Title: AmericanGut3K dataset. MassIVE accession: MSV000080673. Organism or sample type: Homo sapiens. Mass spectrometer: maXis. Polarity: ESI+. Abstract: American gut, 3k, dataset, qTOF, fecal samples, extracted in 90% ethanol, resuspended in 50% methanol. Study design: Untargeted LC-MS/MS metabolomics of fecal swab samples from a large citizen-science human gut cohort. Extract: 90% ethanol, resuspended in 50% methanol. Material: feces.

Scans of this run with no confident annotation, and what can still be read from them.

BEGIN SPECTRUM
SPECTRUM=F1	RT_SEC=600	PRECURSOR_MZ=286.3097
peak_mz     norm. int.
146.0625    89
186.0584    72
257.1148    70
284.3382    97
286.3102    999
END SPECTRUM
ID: Best ion formula, uncertain: C18H40NO+.

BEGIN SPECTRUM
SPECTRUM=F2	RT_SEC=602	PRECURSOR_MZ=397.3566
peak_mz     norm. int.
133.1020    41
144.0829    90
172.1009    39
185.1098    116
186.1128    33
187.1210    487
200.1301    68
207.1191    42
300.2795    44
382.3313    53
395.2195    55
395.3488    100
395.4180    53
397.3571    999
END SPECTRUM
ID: Best ion formula, uncertain: C27H45N2+. This scan alone may not settle the call.

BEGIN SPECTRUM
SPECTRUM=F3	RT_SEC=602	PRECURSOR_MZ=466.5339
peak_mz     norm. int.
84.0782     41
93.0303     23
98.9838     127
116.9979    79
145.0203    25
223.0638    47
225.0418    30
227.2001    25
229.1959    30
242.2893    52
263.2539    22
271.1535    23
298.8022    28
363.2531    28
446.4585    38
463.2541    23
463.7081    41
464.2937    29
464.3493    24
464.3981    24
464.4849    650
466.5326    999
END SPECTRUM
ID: Best ion formula, uncertain: C32H68N+. This scan alone may not settle the call.

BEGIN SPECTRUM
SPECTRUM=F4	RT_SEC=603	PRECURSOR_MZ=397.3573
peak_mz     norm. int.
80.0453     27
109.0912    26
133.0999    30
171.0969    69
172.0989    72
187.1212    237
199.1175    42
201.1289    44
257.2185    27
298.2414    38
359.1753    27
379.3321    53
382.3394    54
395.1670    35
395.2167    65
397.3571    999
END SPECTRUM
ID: Best ion formula, uncertain: C27H45N2+.

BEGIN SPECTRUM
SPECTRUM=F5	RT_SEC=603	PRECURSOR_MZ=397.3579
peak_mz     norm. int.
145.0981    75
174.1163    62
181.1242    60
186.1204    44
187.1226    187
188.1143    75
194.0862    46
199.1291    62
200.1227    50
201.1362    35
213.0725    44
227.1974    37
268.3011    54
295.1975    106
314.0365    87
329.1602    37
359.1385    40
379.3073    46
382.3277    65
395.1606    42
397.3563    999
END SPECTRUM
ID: Best ion formula, uncertain: C27H45N2+. This scan alone may not settle the call.

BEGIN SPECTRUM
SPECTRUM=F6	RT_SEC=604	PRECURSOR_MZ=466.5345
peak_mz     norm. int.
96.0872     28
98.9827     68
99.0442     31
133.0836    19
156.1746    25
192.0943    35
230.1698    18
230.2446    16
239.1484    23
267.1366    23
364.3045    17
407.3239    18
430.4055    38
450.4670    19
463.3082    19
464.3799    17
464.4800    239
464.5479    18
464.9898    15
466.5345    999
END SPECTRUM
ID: Best ion formula, uncertain: C32H68N+. This scan alone may not settle the call.

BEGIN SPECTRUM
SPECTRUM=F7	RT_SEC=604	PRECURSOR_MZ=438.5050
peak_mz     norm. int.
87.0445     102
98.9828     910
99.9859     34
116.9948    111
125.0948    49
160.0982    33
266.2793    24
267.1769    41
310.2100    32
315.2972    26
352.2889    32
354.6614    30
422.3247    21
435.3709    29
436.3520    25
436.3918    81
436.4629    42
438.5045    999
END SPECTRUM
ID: Likely inorganic or metal-containing ion. This scan alone may not settle the call. Confidence 0.76.

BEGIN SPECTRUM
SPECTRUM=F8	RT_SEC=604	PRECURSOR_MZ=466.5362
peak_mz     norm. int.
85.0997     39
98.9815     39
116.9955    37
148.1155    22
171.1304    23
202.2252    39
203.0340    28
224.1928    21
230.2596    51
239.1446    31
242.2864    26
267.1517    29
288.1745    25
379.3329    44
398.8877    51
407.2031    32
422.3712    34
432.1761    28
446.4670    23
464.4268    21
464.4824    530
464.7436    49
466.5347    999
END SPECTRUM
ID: Best ion formula, uncertain: C32H68N+. This scan alone may not settle the call.

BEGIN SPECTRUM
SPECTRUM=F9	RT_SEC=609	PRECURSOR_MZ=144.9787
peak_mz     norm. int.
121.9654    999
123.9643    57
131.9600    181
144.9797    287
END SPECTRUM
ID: Likely inorganic or metal-containing ion. This scan alone may not settle the call. Confidence 0.51.

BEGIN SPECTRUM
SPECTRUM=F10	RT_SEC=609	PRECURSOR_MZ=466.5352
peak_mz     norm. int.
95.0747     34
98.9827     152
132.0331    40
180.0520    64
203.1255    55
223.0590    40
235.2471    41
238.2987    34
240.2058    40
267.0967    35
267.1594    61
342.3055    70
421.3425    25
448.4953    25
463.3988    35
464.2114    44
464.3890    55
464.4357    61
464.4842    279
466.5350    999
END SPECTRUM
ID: Best ion formula, uncertain: C32H68N+. This scan alone may not settle the call.

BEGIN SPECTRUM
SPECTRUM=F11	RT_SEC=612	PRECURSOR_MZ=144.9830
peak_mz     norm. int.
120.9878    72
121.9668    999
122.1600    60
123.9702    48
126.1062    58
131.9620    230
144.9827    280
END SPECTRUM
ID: Likely inorganic or metal-containing ion. Confidence 0.80.

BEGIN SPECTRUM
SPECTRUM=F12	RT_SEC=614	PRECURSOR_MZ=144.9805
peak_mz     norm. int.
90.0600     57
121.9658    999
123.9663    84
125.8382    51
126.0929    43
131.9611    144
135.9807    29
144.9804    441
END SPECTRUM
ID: Likely inorganic or metal-containing ion. Confidence 0.80.

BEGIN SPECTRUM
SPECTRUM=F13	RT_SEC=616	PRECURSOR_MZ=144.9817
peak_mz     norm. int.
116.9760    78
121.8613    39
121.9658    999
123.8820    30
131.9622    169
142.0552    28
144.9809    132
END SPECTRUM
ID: Likely inorganic or metal-containing ion. Confidence 0.80.

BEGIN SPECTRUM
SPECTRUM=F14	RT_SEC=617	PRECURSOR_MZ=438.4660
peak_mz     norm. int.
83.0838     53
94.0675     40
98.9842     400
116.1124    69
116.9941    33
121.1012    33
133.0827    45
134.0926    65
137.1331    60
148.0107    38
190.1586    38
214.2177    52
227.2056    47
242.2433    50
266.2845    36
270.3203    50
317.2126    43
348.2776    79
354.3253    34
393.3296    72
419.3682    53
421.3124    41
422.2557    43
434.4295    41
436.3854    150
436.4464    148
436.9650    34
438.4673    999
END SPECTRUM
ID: Small ions: 137.1331 C10H17+, 121.1012 C9H13+.

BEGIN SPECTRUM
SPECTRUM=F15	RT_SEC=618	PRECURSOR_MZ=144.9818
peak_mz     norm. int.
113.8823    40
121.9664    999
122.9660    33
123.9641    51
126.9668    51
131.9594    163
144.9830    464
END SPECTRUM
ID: Likely inorganic or metal-containing ion. Confidence 0.80.

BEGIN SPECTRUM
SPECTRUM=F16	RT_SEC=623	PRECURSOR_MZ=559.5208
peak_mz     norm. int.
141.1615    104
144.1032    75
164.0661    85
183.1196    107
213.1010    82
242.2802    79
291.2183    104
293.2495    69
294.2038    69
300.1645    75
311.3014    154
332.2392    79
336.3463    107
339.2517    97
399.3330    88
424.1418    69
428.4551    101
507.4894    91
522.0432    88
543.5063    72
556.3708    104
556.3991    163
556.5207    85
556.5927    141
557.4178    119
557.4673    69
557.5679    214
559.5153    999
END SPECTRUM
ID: Best ion formula, uncertain: C34H68N2NaO2+. Another ion of the same compound would help confirm this.

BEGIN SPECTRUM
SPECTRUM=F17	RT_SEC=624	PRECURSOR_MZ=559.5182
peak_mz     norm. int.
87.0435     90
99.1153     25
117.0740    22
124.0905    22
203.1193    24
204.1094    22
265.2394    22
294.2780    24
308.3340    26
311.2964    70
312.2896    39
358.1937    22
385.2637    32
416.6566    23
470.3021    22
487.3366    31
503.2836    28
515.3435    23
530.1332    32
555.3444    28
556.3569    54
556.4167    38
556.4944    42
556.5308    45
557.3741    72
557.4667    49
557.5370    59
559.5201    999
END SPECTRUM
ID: Best ion formula, uncertain: C34H68N2NaO2+. Another ion of the same compound would help confirm this.

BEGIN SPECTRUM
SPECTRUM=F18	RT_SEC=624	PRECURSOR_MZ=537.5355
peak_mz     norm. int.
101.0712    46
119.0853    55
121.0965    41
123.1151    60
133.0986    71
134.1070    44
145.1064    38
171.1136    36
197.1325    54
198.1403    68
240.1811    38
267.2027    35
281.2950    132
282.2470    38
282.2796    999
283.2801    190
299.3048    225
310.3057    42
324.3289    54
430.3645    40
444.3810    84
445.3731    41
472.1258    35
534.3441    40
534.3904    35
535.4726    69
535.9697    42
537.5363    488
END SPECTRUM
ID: Ion C34H69N2O2+, likely [M+H]+ of C34H68N2O2; structure open. Confidence 0.73.
Peaks:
  m/z 537.5363 precursor
  m/z 299.3048 C18H39N2O+
  m/z 282.2796 C18H36NO+
  m/z 281.2950 C18H37N2+
  m/z 121.0965 C4H13N2O2+
  m/z 119.0853 C9H11+
  m/z 101.0712 C4H9N2O+
Chance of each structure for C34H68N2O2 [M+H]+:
  0.38 N-[2-(hexadecanoylamino)ethyl]hexadecanamide, CCCCCCCCCCCCCCCC(=O)NCCNC(=O)CCCCCCCCCCCCCCC
  0.05 2-hexyl-N-[2-(2-hexyldecanoylamino)ethyl]decanamide, CCCCCCCCC(CCCCCC)C(=O)NCCNC(=O)C(CCCCCC)CCCCCCCC
  0.57 not listed

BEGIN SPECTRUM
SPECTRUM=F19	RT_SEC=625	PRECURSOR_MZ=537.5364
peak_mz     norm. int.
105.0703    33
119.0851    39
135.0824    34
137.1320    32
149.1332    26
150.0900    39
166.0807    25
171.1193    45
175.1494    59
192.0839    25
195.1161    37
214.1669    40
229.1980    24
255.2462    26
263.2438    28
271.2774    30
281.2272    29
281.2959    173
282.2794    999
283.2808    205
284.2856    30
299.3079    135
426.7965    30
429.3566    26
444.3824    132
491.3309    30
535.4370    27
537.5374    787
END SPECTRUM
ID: [M+H]+ of C34H68N2O2; a weak lead is N-[2-(hexadecanoylamino)ethyl]hexadecanamide, CCCCCCCCCCCCCCCC(=O)NCCNC(=O)CCCCCCCCCCCCCCC or something close to it. Likely class: Fatty Acyls. Confidence 0.67.
Peaks:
  m/z 537.5374 precursor
  m/z 282.2794 C18H36NO+
  m/z 281.2959 C18H37N2+
Chance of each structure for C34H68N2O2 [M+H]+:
  0.67 N-[2-(hexadecanoylamino)ethyl]hexadecanamide, CCCCCCCCCCCCCCCC(=O)NCCNC(=O)CCCCCCCCCCCCCCC
  0.33 not listed
